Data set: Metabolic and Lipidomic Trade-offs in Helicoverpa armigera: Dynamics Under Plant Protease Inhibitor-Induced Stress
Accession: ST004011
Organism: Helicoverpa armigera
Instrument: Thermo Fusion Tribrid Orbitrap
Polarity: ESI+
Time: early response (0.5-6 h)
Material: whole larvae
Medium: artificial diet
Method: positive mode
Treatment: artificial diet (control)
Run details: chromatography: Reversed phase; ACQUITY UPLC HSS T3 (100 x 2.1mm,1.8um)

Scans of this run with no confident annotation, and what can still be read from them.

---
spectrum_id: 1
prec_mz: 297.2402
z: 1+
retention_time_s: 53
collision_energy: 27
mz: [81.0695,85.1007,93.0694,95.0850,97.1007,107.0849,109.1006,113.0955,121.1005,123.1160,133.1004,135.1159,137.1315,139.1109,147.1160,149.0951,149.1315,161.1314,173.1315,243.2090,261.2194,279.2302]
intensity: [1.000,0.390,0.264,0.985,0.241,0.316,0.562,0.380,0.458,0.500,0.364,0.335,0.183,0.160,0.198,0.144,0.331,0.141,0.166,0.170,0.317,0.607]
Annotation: Low-mass fragments fit 149.1315 C11H17+, 139.1109 C9H15O+, 137.1315 C10H17+, 135.1159 C10H15+, 123.1160 C9H15+, 121.1005 C9H13+, 113.0955 C7H13O+, 109.1006 C8H13+, 107.0849 C8H11+, 97.1007 C7H13+, 95.0850 C7H11+, 93.0694 C7H9+, 85.1007 C6H13+, 81.0695 C6H9+.

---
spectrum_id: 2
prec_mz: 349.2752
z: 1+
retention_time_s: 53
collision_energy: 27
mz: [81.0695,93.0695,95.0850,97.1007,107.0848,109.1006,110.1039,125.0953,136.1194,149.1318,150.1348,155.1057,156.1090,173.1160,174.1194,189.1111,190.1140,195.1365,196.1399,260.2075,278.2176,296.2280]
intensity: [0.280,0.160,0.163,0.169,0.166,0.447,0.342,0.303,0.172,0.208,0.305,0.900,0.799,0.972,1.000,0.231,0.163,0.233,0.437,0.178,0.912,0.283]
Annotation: Low-mass fragments fit 149.1318 C11H17+, 125.0953 C8H13O+, 109.1006 C8H13+, 107.0848 C8H11+, 97.1007 C7H13+, 95.0850 C7H11+, 93.0695 C7H9+, 81.0695 C6H9+. The spectrum may be mixed.

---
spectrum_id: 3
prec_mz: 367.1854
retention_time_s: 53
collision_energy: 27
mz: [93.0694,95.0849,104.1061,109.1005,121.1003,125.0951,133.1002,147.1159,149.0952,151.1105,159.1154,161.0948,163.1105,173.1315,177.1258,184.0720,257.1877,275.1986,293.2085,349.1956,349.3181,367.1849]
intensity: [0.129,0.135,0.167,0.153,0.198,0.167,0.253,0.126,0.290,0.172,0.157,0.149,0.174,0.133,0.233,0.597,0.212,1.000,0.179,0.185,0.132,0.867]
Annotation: Low-mass fragments fit 173.1315 C13H17+, 163.1105 C11H15O+, 159.1154 C12H15+, 151.1105 C10H15O+, 149.0952 C10H13O+, 147.1159 C11H15+, 133.1002 C10H13+, 125.0951 C8H13O+, 121.1003 C9H13+, 109.1005 C8H13+, 104.1061 C5H14NO+, 95.0849 C7H11+, 93.0694 C7H9+.

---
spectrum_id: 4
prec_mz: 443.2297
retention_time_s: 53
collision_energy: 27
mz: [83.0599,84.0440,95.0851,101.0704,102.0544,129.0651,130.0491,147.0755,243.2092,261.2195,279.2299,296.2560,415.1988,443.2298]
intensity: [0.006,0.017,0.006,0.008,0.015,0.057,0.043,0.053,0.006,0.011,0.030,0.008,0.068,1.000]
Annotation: Low-mass fragments fit 147.0755 C5H11N2O3+, 130.0491 C5H8NO3+, 129.0651 C5H9N2O2+, 102.0544 C4H8NO2+, 101.0704 C4H9N2O+, 95.0851 C7H11+, 84.0440 C4H6NO+, 83.0599 C4H7N2+.

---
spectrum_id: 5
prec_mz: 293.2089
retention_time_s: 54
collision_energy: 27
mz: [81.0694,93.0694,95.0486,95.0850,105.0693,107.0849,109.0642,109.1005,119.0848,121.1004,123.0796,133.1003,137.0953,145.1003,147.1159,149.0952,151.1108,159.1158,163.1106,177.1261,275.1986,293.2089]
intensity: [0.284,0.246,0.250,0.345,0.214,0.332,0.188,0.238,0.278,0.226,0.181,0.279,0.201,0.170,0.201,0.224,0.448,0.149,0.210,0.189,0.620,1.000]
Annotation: Low-mass fragments fit 163.1106 C11H15O+, 159.1158 C12H15+, 151.1108 C10H15O+, 149.0952 C10H13O+, 147.1159 C11H15+, 145.1003 C11H13+, 137.0953 C9H13O+, 133.1003 C10H13+, 123.0796 C8H11O+, 121.1004 C9H13+, 119.0848 C9H11+, 109.1005 C8H13+, 109.0642 C7H9O+, 107.0849 C8H11+, 105.0693 C8H9+, 95.0850 C7H11+, 95.0486 C6H7O+, 93.0694 C7H9+, 81.0694 C6H9+.

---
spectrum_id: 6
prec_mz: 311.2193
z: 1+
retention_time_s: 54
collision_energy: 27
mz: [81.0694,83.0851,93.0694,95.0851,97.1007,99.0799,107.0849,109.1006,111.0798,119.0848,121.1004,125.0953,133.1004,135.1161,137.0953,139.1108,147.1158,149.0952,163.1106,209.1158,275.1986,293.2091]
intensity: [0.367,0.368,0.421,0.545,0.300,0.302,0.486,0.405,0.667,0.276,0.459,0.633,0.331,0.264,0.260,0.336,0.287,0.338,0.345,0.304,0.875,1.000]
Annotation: Ion formula probably C16H32NaO4+. This spectrum alone may not be enough to confirm it. (p = 0.53).
Peak assignments: m/z 163.1106 C11H15O+; m/z 149.0952 C10H13O+; m/z 147.1158 C11H15+; m/z 139.1108 C9H15O+; m/z 137.0953 C9H13O+; m/z 135.1161 C10H15+; m/z 133.1004 C10H13+; m/z 125.0953 C8H13O+; m/z 121.1004 C9H13+; m/z 119.0848 C9H11+; m/z 111.0798 C7H11O+; m/z 109.1006 C8H13+; m/z 107.0849 C8H11+; m/z 99.0799 C6H11O+; m/z 97.1007 C7H13+; m/z 95.0851 C7H11+; m/z 93.0694 C7H9+; m/z 83.0851 C6H11+; m/z 81.0694 C6H9+

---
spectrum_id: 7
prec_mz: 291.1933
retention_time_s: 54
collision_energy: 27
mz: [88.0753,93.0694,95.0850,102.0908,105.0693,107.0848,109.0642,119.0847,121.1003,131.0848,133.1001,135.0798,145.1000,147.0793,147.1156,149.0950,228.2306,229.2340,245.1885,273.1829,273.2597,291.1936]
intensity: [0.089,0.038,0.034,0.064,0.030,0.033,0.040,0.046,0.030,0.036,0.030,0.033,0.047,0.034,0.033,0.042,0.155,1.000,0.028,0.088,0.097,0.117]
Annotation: Low-mass fragments fit 102.0908 C5H12NO+, 88.0753 C4H10NO+. The spectrum may be mixed.

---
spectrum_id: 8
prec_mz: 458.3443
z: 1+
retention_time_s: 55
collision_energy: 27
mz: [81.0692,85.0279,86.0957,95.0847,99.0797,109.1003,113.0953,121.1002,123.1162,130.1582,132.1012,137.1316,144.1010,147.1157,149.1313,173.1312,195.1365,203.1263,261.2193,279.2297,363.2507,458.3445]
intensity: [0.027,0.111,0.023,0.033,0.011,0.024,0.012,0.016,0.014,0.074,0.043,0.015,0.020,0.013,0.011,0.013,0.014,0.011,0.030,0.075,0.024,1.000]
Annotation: Low-mass fragments fit 173.1312 C13H17+, 149.1313 C11H17+, 147.1157 C11H15+, 144.1010 C7H14NO2+, 137.1316 C10H17+, 132.1012 C6H14NO2+, 130.1582 C8H20N+, 123.1162 C9H15+, 121.1002 C9H13+, 113.0953 C7H13O+, 109.1003 C8H13+, 99.0797 C6H11O+, 95.0847 C7H11+, 86.0957 C5H12N+, 85.0279 C4H5O2+, 81.0692 C6H9+.

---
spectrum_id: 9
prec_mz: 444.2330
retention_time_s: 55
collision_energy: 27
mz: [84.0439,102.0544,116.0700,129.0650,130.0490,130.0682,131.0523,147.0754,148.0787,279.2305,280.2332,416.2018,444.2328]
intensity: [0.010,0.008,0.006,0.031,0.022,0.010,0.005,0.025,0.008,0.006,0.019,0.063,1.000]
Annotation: Ranked ion formulas (unconfirmed): C20H34N3O8+ (73% of fragment height). Low-mass fragments fit 147.0754 C5H11N2O3+, 130.0490 C5H8NO3+, 129.0650 C5H9N2O2+, 116.0700 C5H10NO2+, 102.0544 C4H8NO2+, 84.0439 C4H6NO+.

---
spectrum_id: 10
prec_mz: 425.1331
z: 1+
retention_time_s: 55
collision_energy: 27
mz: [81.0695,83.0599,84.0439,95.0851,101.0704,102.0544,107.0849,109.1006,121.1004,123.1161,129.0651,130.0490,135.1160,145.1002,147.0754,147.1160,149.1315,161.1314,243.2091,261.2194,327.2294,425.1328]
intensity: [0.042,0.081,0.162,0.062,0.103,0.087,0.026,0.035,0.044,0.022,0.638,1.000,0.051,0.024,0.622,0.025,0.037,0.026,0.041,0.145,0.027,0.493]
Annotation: Low-mass fragments fit 147.0754 C5H11N2O3+, 135.1160 C10H15+, 130.0490 C5H8NO3+, 129.0651 C5H9N2O2+, 102.0544 C4H8NO2+, 101.0704 C4H9N2O+, 95.0851 C7H11+, 84.0439 C4H6NO+, 83.0599 C4H7N2+.

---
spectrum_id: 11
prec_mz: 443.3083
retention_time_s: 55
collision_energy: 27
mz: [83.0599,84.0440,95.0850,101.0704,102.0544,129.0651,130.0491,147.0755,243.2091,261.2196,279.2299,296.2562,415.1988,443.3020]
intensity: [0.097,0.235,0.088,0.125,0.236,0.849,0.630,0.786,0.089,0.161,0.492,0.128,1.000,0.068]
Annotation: Low-mass fragments fit 147.0755 C5H11N2O3+, 130.0491 C5H8NO3+, 129.0651 C5H9N2O2+, 102.0544 C4H8NO2+, 101.0704 C4H9N2O+, 95.0850 C7H11+, 84.0440 C4H6NO+, 83.0599 C4H7N2+. The spectrum may be mixed.

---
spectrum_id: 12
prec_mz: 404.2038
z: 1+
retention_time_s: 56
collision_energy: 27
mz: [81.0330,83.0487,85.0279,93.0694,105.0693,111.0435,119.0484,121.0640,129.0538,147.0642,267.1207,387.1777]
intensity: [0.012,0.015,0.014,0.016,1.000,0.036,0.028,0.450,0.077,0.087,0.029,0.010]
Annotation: Ranked ion formulas (unconfirmed): C17H30N3O8+ (97% of fragment height); C20H31NNaO6+ (97% of fragment height). Low-mass fragments fit 147.0642 C6H11O4+, 129.0538 C6H9O3+, 121.0640 C8H9O+, 105.0693 C8H9+.

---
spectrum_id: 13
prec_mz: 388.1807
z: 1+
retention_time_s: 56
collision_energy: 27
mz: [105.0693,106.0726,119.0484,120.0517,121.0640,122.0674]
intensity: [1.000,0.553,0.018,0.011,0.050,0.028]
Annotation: Ranked ion formulas (unconfirmed): C17H31N3O3PS+ (100% of fragment height). Low-mass fragments fit 105.0693 C8H9+.

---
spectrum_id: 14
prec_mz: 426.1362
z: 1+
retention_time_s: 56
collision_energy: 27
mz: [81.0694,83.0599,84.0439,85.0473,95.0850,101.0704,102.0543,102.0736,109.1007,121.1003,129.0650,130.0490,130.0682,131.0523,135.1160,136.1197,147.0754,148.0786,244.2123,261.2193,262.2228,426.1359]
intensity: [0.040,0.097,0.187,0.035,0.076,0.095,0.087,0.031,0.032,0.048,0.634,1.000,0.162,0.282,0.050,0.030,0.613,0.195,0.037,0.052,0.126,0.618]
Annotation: Ranked ion formulas (unconfirmed): C15H28N3O7S2+ (87% of fragment height). Low-mass fragments fit 147.0754 C5H11N2O3+, 130.0490 C5H8NO3+, 129.0650 C5H9N2O2+, 102.0543 C4H8NO2+, 101.0704 C4H9N2O+, 95.0850 C7H11+, 84.0439 C4H6NO+, 83.0599 C4H7N2+.

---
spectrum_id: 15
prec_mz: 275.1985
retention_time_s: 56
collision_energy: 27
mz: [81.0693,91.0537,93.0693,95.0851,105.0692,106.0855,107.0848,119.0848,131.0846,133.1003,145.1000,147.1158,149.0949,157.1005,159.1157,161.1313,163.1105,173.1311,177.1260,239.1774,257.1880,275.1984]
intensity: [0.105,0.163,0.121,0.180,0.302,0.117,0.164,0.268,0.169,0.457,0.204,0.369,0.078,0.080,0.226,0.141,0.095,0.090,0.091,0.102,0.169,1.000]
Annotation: Low-mass fragments fit 173.1311 C13H17+, 163.1105 C11H15O+, 161.1313 C12H17+, 159.1157 C12H15+, 157.1005 C12H13+, 149.0949 C10H13O+, 147.1158 C11H15+, 145.1000 C11H13+, 133.1003 C10H13+, 131.0846 C10H11+, 119.0848 C9H11+, 107.0848 C8H11+, 105.0692 C8H9+, 95.0851 C7H11+, 93.0693 C7H9+, 91.0537 C7H7+, 81.0693 C6H9+.

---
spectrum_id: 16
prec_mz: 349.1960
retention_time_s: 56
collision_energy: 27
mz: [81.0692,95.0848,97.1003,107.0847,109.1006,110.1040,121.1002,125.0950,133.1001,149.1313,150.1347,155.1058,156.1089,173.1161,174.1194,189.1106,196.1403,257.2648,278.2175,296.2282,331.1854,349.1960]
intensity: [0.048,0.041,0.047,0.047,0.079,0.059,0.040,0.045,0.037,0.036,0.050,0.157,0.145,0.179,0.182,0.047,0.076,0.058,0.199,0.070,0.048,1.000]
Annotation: Low-mass fragments fit 173.1161 C9H17O3+, 155.1058 C9H15O2+, 149.1313 C11H17+, 133.1001 C10H13+, 125.0950 C8H13O+, 121.1002 C9H13+, 109.1006 C8H13+, 107.0847 C8H11+, 97.1003 C7H13+, 95.0848 C7H11+, 81.0692 C6H9+. The spectrum may be mixed.

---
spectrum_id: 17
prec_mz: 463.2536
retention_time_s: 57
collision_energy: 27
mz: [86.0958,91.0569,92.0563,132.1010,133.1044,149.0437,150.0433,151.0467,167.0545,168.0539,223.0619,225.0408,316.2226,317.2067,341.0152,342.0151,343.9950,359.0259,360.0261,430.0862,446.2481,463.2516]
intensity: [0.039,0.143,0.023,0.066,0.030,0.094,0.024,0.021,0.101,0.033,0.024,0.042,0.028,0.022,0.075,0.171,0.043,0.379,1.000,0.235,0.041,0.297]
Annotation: Low-mass fragments fit 149.0437 C5H9O5+, 132.1010 C6H14NO2+.

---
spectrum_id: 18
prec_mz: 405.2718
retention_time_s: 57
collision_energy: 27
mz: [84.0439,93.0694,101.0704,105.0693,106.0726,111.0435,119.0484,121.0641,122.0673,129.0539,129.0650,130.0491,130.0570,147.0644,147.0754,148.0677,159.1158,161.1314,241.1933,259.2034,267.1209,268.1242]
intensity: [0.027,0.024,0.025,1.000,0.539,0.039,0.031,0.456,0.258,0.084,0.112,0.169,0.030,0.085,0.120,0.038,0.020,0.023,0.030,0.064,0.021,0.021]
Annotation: Low-mass fragments fit 147.0754 C5H11N2O3+, 147.0644 C6H11O4+, 130.0491 C5H8NO3+, 129.0650 C5H9N2O2+, 129.0539 C6H9O3+, 121.0641 C8H9O+, 105.0693 C8H9+. The spectrum may be mixed.

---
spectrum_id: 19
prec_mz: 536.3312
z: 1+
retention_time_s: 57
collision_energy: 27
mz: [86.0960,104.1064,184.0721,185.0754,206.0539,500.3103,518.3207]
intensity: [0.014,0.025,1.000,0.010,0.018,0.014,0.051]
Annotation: Ranked ion formulas (unconfirmed): C28H46N3O7+ (93% of fragment height).

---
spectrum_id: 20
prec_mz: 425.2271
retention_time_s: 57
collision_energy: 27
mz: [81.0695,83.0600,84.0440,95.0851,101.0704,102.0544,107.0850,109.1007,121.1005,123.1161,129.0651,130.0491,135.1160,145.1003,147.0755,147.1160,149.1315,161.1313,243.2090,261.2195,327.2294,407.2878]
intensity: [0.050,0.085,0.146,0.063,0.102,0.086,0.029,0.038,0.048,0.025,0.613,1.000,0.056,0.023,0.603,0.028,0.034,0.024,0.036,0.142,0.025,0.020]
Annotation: Ranked ion formulas (unconfirmed): C21H33N2O7+ (98% of fragment height). Low-mass fragments fit 147.0755 C5H11N2O3+, 135.1160 C10H15+, 130.0491 C5H8NO3+, 129.0651 C5H9N2O2+, 102.0544 C4H8NO2+, 101.0704 C4H9N2O+, 95.0851 C7H11+, 84.0440 C4H6NO+, 83.0600 C4H7N2+. The spectrum may be mixed.

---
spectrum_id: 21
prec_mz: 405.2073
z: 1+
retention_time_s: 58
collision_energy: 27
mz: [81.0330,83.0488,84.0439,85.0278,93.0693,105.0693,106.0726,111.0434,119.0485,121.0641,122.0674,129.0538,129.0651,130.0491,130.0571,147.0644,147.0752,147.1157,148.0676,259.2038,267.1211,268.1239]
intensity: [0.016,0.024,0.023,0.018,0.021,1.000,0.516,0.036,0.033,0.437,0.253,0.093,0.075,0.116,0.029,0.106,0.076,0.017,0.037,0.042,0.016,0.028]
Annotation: Ranked ion formulas (unconfirmed): C14H33N2O11+ (91% of fragment height). Low-mass fragments fit 147.0752 C5H11N2O3+, 147.0644 C6H11O4+, 130.0491 C5H8NO3+, 129.0651 C5H9N2O2+, 129.0538 C6H9O3+, 121.0641 C8H9O+, 105.0693 C8H9+.

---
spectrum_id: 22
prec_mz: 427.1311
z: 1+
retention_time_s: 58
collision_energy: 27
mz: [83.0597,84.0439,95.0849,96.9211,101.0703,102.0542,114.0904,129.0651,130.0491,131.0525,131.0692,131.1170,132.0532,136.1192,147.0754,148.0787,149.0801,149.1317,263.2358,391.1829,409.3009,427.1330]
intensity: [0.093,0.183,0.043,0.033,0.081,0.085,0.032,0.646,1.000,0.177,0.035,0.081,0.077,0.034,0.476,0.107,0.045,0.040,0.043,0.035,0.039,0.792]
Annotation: Low-mass fragments fit 147.0754 C5H11N2O3+, 131.1170 C6H15N2O+, 130.0491 C5H8NO3+, 129.0651 C5H9N2O2+, 102.0542 C4H8NO2+, 101.0703 C4H9N2O+, 84.0439 C4H6NO+, 83.0597 C4H7N2+. The spectrum may be mixed.
